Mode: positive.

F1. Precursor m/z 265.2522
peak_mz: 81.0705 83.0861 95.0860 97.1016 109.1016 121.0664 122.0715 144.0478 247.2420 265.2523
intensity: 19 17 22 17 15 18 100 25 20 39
Composition C18H33O+; not identified further. RT = 43 s

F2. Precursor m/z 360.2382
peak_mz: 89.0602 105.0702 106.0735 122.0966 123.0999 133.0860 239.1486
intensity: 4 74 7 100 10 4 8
ion: [C4H9O2+] [C8H9+] - - - - [C10H23O6+ (loss of C8H11N)]
Best ion formula, uncertain: C18H34NO6+. Estimated probability 0.78. RT = 46 s

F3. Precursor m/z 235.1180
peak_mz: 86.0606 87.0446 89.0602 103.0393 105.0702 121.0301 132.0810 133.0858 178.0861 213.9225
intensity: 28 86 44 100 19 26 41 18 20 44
ion: - [C4H7O2+ (loss of C6H12O4)] [C4H9O2+ (loss of C6H10O4)] [C4H7O3+ (loss of C6H12O3)] [C8H9+ (loss of C2H10O6)] - - - - -
Likely formula C10H18O6 ([M+H]+, ion C10H19O6+). This scan alone may not settle the call. Estimated probability 0.72. RT = 50 s

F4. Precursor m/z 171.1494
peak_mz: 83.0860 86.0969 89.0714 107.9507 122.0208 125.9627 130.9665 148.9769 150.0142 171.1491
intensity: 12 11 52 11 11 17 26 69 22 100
Best ion formula, uncertain: C9H19N2O+. RT = 51 s

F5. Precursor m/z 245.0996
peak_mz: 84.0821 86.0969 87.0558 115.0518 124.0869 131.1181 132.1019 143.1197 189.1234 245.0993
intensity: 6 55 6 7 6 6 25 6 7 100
Fragments with one fitting formula: 124.0869 C6H10N3+, 87.0558 C3H7N2O+, 86.0969 C5H12N+. No confident formula. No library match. RT = 51 s

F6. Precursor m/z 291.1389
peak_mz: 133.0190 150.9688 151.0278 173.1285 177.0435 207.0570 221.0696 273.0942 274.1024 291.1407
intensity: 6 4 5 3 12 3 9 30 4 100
Reads as calcium adduct ion (CaC11H27N2O2S+). Estimated probability 0.52. RT = 42 s

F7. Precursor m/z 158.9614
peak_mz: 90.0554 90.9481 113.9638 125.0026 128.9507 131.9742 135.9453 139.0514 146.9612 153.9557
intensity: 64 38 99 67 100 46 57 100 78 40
Reads as inorganic or metal-containing ion. Estimated probability 0.80. RT = 56 s

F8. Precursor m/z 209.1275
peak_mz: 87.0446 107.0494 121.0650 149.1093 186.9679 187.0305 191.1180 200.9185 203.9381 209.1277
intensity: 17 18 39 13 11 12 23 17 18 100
Best ion formula, uncertain: C11H17N2O2+. The call may need more than this one scan. RT = 46 s

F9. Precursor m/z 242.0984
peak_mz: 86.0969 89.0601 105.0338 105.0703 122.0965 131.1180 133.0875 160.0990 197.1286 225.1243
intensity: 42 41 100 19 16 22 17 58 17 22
Fragments with one fitting formula: 105.0703 C8H9+, 89.0601 C4H9O2+, 86.0969 C5H12N+. No confident formula. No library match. RT = 53 s

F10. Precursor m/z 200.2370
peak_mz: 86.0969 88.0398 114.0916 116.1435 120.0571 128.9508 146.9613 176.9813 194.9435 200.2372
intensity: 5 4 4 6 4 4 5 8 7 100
Reads as inorganic or metal-containing ion. This scan alone may not settle the call. Estimated probability 0.78. RT = 56 s

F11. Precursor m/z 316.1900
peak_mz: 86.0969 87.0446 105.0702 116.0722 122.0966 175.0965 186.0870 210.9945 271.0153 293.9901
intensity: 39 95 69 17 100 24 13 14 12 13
ion: [C5H12N+] [C4H7O2+] [C8H9+] - [C8H12N+ (loss of C11H14O3)] - - - - -
Likely formula C19H25NO3 ([M+H]+, ion C19H26NO3+). Estimated probability 0.80. RT = 46 s

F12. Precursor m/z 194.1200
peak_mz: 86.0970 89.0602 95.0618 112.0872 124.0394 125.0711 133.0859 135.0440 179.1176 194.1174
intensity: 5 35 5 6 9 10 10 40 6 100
ion: [C5H12N+ (loss of C6H4O2)] - - - [C6H6NO2+ (loss of C5H10)] - - [C8H7O2+ (loss of C3H9N)] - [precursor]
Likely formula C11H15NO2 ([M+H]+, ion C11H16NO2+). Estimated probability 0.85. RT = 54 s

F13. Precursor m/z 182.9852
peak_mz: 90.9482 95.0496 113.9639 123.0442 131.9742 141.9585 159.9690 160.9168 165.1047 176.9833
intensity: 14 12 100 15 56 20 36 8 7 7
Reads as inorganic or metal-containing ion. Estimated probability 0.80. RT = 53 s

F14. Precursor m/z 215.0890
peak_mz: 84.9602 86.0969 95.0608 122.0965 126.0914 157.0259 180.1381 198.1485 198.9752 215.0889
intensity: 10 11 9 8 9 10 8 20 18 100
Fragments with one fitting formula: 122.0965 C8H12N+, 95.0608 C5H7N2+. No confident formula. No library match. RT = 55 s

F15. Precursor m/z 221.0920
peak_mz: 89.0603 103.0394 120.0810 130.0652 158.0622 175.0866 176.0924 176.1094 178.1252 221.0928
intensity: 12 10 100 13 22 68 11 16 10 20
ion: - [C4H7O3+ (loss of C7H6N2)] [C8H10N+ (loss of C3H3NO3)] [C9H8N+ (loss of C2H5NO3)] - [C10H11N2O+ (loss of CH2O2)] - - - [precursor]
Likely formula C11H12N2O3 ([M+H]+, ion C11H13N2O3+). Likely class: Carboxylic acids and derivatives. Estimated probability 0.84. RT = 40 s.
Candidates for C11H12N2O3 [M+H]+, with the chance of each: 20% N=CC(=O)NC(Cc1ccccc1)C(=O)O (in silico); 3% Oxindolylalanine, NC(CC1C(=O)Nc2ccccc21)C(=O)O; 77% not listed

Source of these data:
Species: Homo sapiens
Acquired on: Q Exactive
Preparation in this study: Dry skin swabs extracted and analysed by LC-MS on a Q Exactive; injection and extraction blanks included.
Time: 12 days since placement
Clinical group: post rupture
Material: skin swab, left hip (dry swab)
Data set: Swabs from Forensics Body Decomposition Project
Keywords: Corpse, Swab, Decomposition
